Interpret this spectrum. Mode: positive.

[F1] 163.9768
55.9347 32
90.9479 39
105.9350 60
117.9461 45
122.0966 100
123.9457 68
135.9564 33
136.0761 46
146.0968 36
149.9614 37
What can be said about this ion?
Reads as inorganic or metal-containing ion. It comes off at 5.1 min.

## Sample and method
Mass spectrometer: Q Exactive HF
Material: river surface water
Method: LC-HRMS Q Exactive HF, positive mode
Extract: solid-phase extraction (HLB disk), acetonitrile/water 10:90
Setting: river, Luxembourg monitoring
Dataset: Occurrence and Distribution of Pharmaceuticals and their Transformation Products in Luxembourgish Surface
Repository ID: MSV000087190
